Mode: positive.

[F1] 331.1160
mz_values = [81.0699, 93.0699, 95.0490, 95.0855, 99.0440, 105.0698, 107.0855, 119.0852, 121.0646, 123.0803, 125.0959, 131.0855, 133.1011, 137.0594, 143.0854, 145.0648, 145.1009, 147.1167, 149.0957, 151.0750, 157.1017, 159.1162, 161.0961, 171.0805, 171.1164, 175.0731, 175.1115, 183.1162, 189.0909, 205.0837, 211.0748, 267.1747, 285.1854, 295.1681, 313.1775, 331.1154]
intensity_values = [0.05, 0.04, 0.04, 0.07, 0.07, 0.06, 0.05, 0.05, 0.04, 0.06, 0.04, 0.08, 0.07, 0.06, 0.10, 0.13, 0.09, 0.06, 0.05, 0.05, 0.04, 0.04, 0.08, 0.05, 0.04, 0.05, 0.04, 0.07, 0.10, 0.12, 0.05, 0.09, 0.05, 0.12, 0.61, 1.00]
ann = ["C6H9+", "C7H9+", "C6H7O+", "C7H11+", "C5H7O2+", "C8H9+", "C8H11+", "C9H11+", "C8H9O+", "C8H11O+", "C8H13O+", "C10H11+", "C10H13+ (C6H7NaO6 lost)", "C8H9O2+ (C8H11NaO4 lost)", "C11H11+ (C5H9NaO6 lost)", "C10H9O+ (C6H11NaO5 lost)", "C11H13+ (C5H7NaO6 lost)", "C11H15+ (C5H5NaO6 lost)", "C10H13O+ (C6H7NaO5 lost)", "C9H11O2+ (C7H9NaO4 lost)", "C12H13+ (C4H7NaO6 lost)", "C12H15+ (C4H5NaO6 lost)", "C11H13O+ (C5H7NaO5 lost)", "C12H11O+ (C4H9NaO5 lost)", "C13H15+ (C3H5NaO6 lost)", "C9H12NaO2+ (C7H8O4 lost)", "C12H15O+ (C4H5NaO5 lost)", "C14H15+ (C2H5NaO6 lost)", "C12H13O2+ (C4H7NaO4 lost)", "C10H14NaO3+ (C6H6O3 lost)", "C14H11O2+ (C2H9NaO4 lost)", "", "", "", "", "C16H20NaO6+ (precursor)"]
ID: Ion formula probably C16H20NaO6+. A better scan would help confirm this. (p = 0.64). It comes off at 273 s.

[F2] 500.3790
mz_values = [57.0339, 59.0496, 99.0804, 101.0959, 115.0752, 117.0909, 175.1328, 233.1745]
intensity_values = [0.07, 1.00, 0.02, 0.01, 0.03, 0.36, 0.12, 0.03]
ann = ["C3H5O+", "C3H7O+", "", "", "", "C6H13O2+", "C9H19O3+", ""]
ID: Likely PPG (8), CC(O)COC(C)COC(C)COC(C)COC(C)COC(C)COC(C)COC(C)CO (C24H50O9, [M+NH4]+). Class: Organooxygen compounds. (p = 0.72). It comes off at 273 s.
Chance of each structure for C24H50O9 [M+NH4]+: PPG (8), CC(O)COC(C)COC(C)COC(C)COC(C)COC(C)COC(C)COC(C)CO: 0.72 | CC(O)COC(C)COC(C)COC(C)COCC(C)OCC(C)OCC(C)OCC(C)O: 0.06 | something else: 0.22

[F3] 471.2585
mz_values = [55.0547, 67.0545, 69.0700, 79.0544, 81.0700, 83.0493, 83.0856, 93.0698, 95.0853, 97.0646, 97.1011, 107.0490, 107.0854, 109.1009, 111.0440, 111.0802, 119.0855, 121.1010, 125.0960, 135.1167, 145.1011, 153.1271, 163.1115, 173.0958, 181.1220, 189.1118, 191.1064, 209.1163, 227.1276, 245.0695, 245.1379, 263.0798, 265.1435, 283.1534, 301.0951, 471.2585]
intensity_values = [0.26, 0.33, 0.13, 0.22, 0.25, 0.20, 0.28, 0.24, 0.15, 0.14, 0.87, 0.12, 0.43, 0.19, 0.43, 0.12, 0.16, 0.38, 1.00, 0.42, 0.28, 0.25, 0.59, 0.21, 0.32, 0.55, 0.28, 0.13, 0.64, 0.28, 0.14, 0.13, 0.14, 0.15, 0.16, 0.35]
ann = ["C4H7+", "C5H7+", "C5H9+", "C6H7+", "C6H9+", "C5H7O+", "C6H11+", "C7H9+", "C7H11+", "C6H9O+", "C7H13+", "C7H7O+", "C8H11+", "C8H13+", "C6H7O2+", "C7H11O+", "C9H11+", "C9H13+", "C8H13O+", "C10H15+", "C11H13+", "C10H17O+", "C11H15O+", "C12H13O+", "C11H17O2+", "C9H17O4+", "C12H15O2+", "C12H17O3+", "C12H19O4+", "", "C12H21O5+", "", "C15H21O4+", "C15H23O5+ (C9H16O4 lost)", "", "C24H39O9+ (precursor)"]
ID: C24H39O9+; most likely C24H38O9 as [M+H]+. No structure assigned. (p = 0.76). It comes off at 274 s.

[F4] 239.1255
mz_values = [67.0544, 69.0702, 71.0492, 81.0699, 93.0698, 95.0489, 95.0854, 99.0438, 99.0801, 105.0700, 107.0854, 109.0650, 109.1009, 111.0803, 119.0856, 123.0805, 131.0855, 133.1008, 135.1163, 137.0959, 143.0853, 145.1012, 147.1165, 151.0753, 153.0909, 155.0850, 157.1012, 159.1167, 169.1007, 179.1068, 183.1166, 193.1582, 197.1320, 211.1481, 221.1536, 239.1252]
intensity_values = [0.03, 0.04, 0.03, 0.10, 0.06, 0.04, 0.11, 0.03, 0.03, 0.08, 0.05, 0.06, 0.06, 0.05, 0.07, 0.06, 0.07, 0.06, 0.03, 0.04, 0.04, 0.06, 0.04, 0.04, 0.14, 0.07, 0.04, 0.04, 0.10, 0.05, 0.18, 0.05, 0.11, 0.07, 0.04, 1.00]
ann = ["C5H7+ (C6H13NaO4 lost)", "C5H9+ (C6H11NaO4 lost)", "C4H7O+ (C7H13NaO3 lost)", "C6H9+ (C5H11NaO4 lost)", "C7H9+ (C4H11NaO4 lost)", "C6H7O+ (C5H13NaO3 lost)", "C7H11+ (C4H9NaO4 lost)", "C5H7O2+ (C6H13NaO2 lost)", "C6H11O+ (C5H9NaO3 lost)", "C8H9+ (C3H11NaO4 lost)", "C8H11+ (C3H9NaO4 lost)", "C7H9O+ (C4H11NaO3 lost)", "C8H13+ (C3H7NaO4 lost)", "C7H11O+ (C4H9NaO3 lost)", "C9H11+ (C2H9NaO4 lost)", "C8H11O+ (C3H9NaO3 lost)", "C10H11+ (CH9NaO4 lost)", "C10H13+ (CH7NaO4 lost)", "C10H15+ (CH5NaO4 lost)", "C9H13O+ (C2H7NaO3 lost)", "C11H11+ (H9NaO4 lost)", "C11H13+ (H7NaO4 lost)", "C11H15+ (H5NaO4 lost)", "C9H11O2+ (C2H9NaO2 lost)", "C9H13O2+ (C2H7NaO2 lost)", "", "", "", "", "C11H15O2+ (H5NaO2 lost)", "", "", "", "", "", "C11H20NaO4+ (precursor)"]
ID: C11H20NaO4+; most likely C11H20O4 as [M+Na]+. No structure assigned. (p = 0.71). It comes off at 275 s.

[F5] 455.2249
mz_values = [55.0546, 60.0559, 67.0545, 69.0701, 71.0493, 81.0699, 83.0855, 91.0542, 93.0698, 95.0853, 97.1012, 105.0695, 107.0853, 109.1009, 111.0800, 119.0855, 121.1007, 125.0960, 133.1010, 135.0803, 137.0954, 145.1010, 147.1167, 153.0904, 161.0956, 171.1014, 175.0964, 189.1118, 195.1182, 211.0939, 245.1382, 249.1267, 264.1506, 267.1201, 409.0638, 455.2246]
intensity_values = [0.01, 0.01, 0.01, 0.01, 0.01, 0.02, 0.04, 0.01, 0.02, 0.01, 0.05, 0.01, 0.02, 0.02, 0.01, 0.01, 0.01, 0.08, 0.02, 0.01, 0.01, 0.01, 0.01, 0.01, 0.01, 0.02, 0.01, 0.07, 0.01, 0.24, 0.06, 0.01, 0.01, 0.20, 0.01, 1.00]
ann = ["C4H7+", "", "C5H7+", "C5H9+", "", "C6H9+", "C6H11+", "", "C7H9+", "C7H11+", "C7H13+", "C8H9+", "C8H11+", "C8H13+", "C7H11O+", "C9H11+", "", "C8H13O+", "C10H13+", "C9H11O+", "", "", "", "", "", "C9H15O3+", "", "C9H17O4+", "", "C9H16NaO4+", "C12H21O5+", "C18H17O+", "", "C12H20NaO5+ (C9H16O4 lost)", "", "C21H36NaO9+ (precursor)"]
ID: Ion formula probably C21H36NaO9+. It comes off at 275 s.

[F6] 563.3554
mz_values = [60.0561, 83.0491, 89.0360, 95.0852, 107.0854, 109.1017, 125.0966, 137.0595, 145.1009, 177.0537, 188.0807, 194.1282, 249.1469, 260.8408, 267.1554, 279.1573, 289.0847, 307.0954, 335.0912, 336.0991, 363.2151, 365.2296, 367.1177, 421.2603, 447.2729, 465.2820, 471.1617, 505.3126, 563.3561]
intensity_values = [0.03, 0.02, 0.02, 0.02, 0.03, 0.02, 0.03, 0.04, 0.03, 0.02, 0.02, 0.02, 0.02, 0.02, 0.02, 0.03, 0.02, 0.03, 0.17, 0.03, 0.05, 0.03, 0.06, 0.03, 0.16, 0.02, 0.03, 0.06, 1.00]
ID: Ion formula probably C30H52NaO8+. It comes off at 278 s.

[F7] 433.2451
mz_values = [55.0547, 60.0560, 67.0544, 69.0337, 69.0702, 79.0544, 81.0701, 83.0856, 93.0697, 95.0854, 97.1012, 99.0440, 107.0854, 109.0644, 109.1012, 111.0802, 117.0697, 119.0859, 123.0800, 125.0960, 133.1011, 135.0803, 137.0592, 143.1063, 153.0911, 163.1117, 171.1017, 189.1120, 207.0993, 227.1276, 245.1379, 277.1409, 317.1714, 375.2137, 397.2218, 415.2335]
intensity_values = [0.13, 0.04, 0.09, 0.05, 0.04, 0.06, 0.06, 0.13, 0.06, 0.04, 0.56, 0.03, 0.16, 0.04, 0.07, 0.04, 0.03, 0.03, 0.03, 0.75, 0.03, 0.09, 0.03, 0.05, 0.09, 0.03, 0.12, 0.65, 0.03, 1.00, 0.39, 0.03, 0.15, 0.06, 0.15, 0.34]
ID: Probably not a sample metabolite as such: magnesium adduct ion, MgC18H39N3O5S+. (p = 0.54). It comes off at 278 s.

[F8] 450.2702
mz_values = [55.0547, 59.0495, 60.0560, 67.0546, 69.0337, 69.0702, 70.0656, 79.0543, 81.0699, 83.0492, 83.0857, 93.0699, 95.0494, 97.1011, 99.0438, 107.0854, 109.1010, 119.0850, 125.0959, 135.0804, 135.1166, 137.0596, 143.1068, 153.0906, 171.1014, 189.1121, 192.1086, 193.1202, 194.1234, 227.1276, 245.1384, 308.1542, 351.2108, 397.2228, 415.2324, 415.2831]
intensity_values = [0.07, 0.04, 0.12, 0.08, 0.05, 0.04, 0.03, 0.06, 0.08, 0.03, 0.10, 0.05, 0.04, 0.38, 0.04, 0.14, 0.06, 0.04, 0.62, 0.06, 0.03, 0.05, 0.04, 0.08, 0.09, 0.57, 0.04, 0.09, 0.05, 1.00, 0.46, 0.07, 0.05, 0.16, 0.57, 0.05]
ann = ["C4H7+", "C3H7O+", "", "C5H7+", "C4H5O+", "C5H9+", "", "C6H7+", "C6H9+", "", "C6H11+", "C7H9+", "", "C7H13+", "", "C8H11+", "C8H13+", "C9H11+", "C8H13O+", "C9H11O+", "", "C8H9O2+", "C8H15O2+", "C9H13O2+", "C9H15O3+", "C9H17O4+", "", "", "", "C12H19O4+", "C12H21O5+", "", "", "C21H33O7+ (2 H2O + NH3 lost)", "C21H35O8+ (H2O + NH3 lost)", ""]
ID: Ion formula probably C21H40NO9+. It comes off at 279 s.

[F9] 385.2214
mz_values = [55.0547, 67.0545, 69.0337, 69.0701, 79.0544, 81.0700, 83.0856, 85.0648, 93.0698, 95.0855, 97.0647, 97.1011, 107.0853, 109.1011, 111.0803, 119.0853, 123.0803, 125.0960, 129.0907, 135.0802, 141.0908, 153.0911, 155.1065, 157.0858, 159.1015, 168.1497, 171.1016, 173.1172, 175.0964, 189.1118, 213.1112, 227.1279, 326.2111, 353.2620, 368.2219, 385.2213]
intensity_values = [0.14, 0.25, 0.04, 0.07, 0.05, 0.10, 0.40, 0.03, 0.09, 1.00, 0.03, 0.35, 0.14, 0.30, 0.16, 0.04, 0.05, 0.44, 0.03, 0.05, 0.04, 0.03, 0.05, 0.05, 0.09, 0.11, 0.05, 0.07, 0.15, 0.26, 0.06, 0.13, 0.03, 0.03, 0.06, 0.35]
ann = ["C4H7+", "C5H7+", "", "C5H9+", "C6H7+", "C6H9+", "C6H11+", "", "C7H9+", "C7H11+", "", "C7H13+", "C8H11+", "C8H13+", "C7H11O+", "", "C8H11O+", "C8H13O+", "", "C9H11O+", "C8H13O2+", "", "C9H15O2+", "C8H13O3+", "C8H15O3+", "", "C9H15O3+", "C9H17O3+", "C8H15O4+", "C9H17O4+ (C11H16O3 lost)", "C11H17O4+ (C9H16O3 lost)", "C12H19O4+ (C8H14O3 lost)", "", "", "", "C20H33O7+ (precursor)"]
ID: Ion formula probably C20H33O7+. This ion alone may not settle the call. (p = 0.79). It comes off at 281 s.

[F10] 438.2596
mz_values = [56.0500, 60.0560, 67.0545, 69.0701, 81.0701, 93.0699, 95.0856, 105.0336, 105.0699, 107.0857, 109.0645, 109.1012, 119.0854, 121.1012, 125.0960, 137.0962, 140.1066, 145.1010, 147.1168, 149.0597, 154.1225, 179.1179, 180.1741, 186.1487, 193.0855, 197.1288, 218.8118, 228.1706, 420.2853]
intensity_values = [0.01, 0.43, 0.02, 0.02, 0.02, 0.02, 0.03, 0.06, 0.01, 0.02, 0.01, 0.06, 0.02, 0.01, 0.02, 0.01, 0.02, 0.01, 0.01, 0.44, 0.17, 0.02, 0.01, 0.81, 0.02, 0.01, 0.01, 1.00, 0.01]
ann = ["", "", "", "", "", "", "", "C7H5O+", "", "", "", "C8H13+", "", "", "", "", "", "", "", "C9H9O2+", "C9H16NO+", "", "", "C10H20NO2+", "", "", "", "C11H22N3O2+", ""]
ID: Ion formula probably C22H36N3O6+. (p = 0.51). It comes off at 281 s.

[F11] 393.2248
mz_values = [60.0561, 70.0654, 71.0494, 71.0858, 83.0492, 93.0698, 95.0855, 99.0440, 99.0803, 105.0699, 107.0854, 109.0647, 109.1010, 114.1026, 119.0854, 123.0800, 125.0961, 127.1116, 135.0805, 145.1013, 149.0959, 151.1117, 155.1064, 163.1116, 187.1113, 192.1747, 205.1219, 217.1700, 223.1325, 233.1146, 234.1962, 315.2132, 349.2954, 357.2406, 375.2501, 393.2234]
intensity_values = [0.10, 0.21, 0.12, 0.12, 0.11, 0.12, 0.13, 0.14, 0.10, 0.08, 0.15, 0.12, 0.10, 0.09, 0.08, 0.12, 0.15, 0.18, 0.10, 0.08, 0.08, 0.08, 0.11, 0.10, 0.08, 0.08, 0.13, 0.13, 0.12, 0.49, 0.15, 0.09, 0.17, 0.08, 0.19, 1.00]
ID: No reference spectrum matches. No formula scored well. Low-mass fragments fit 163.1116 C11H15O+, 155.1064 C9H15O2+, 151.1117 C10H15O+, 149.0959 C10H13O+, 145.1013 C11H13+, 135.0805 C9H11O+, 127.1116 C8H15O+, 125.0961 C8H13O+, 123.0800 C8H11O+, 119.0854 C9H11+, 114.1026 C5H12N3+, 109.1010 C8H13+, 109.0647 C7H9O+, 107.0854 C8H11+, 105.0699 C8H9+, 99.0803 C6H11O+, 99.0440 C5H7O2+, 95.0855 C7H11+, 93.0698 C7H9+, 83.0492 C5H7O+, 71.0858 C5H11+, 71.0494 C4H7O+, 70.0654 C4H8N+. Commonly read as 70.0654 (proline immonium), though other structures fit. It comes off at 282 s.

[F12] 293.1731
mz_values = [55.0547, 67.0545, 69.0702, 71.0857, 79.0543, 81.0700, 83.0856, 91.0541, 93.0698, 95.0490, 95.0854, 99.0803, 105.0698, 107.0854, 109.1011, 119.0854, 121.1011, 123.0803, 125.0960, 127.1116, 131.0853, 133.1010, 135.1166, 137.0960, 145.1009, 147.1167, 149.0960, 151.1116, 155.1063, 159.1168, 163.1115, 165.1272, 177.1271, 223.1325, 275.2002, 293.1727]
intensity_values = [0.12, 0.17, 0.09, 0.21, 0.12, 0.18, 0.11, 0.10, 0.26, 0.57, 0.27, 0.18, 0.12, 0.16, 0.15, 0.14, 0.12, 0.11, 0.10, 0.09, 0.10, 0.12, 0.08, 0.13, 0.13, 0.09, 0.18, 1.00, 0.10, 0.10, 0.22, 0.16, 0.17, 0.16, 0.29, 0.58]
ann = ["C4H7+", "C5H7+", "C5H9+", "C5H11+", "C6H7+", "C6H9+", "C6H11+", "C7H7+", "C7H9+", "C6H7O+ (C11H18O3 lost)", "C7H11+ (C10H14O4 lost)", "C6H11O+ (C11H14O3 lost)", "C8H9+ (C9H16O4 lost)", "C8H11+ (C9H14O4 lost)", "C8H13+ (C9H12O4 lost)", "C9H11+ (C8H14O4 lost)", "C9H13+ (C8H12O4 lost)", "C8H11O+ (C9H14O3 lost)", "C8H13O+ (C9H12O3 lost)", "C8H15O+ (C9H10O3 lost)", "C10H11+ (C7H14O4 lost)", "C10H13+ (C7H12O4 lost)", "C10H15+ (C7H10O4 lost)", "C9H13O+ (C8H12O3 lost)", "C11H13+ (C6H12O4 lost)", "C11H15+ (C6H10O4 lost)", "C10H13O+ (C7H12O3 lost)", "C10H15O+ (C7H10O3 lost)", "C9H15O2+ (C8H10O2 lost)", "C12H15+ (C5H10O4 lost)", "C11H15O+ (C6H10O3 lost)", "C11H17O+ (C6H8O3 lost)", "C12H17O+ (C5H8O3 lost)", "C13H19O3+ (C4H6O lost)", "", "C17H25O4+ (precursor)"]
ID: C17H25O4+; most likely C17H24O4 as [M+H]+. No structure assigned. (p = 0.74). It comes off at 283 s.

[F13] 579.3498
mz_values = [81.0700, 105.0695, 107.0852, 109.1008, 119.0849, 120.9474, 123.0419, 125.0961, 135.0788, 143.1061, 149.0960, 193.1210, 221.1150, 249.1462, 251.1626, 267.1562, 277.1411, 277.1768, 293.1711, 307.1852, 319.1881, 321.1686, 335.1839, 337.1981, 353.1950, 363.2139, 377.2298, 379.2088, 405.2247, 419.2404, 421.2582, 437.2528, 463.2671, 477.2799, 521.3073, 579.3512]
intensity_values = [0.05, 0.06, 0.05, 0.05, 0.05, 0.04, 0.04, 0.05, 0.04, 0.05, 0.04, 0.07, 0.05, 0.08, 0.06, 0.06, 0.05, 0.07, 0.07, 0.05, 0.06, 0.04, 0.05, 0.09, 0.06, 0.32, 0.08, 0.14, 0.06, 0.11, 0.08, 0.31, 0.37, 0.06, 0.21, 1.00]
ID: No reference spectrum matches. No formula scored well. Low-mass fragments fit 149.0960 C10H13O+, 143.1061 C8H15O2+, 125.0961 C8H13O+, 109.1008 C8H13+, 107.0852 C8H11+, 105.0695 C8H9+, 81.0700 C6H9+. It comes off at 283 s.

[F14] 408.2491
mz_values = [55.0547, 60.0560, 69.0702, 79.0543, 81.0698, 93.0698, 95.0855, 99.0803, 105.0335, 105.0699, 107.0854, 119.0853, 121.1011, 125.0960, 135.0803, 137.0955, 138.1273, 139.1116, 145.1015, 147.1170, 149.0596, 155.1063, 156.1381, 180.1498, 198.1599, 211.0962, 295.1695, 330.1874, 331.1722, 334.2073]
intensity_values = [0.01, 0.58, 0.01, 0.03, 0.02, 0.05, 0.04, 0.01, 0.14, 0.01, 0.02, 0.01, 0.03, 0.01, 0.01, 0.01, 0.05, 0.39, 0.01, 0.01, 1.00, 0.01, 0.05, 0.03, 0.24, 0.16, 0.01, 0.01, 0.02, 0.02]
ann = ["", "", "", "", "", "C7H9+", "", "", "C7H5O+", "", "", "", "", "", "", "", "C9H16N+", "C9H15O+", "", "", "C9H9O2+", "", "C9H18NO+", "", "C10H20N3O+", "C11H15O4+ (C10H19N3O lost)", "", "", "", ""]
ID: Ion formula probably C21H34N3O5+. (p = 0.63). It comes off at 284 s.

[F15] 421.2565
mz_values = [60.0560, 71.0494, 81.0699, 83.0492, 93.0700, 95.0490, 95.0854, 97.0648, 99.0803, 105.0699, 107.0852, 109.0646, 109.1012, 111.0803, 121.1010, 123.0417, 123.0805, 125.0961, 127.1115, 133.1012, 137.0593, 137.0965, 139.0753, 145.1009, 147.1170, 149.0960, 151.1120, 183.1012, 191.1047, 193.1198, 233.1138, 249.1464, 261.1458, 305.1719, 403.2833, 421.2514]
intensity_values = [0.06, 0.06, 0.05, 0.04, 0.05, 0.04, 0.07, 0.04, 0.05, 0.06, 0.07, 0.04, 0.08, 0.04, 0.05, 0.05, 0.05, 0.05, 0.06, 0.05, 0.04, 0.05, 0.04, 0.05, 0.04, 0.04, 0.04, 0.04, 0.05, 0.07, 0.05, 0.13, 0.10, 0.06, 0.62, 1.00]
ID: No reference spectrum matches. No formula scored well. Low-mass fragments fit 151.1120 C10H15O+, 149.0960 C10H13O+, 147.1170 C11H15+, 145.1009 C11H13+, 139.0753 C8H11O2+, 133.1012 C10H13+, 127.1115 C8H15O+, 125.0961 C8H13O+, 123.0805 C8H11O+, 121.1010 C9H13+, 111.0803 C7H11O+, 109.1012 C8H13+, 109.0646 C7H9O+, 107.0852 C8H11+, 105.0699 C8H9+, 99.0803 C6H11O+, 97.0648 C6H9O+, 95.0854 C7H11+, 95.0490 C6H7O+, 93.0700 C7H9+, 83.0492 C5H7O+, 81.0699 C6H9+, 71.0494 C4H7O+. It comes off at 284 s.

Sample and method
Source given for the study: environmental samples
Acquired on: Q Exactive
Preparation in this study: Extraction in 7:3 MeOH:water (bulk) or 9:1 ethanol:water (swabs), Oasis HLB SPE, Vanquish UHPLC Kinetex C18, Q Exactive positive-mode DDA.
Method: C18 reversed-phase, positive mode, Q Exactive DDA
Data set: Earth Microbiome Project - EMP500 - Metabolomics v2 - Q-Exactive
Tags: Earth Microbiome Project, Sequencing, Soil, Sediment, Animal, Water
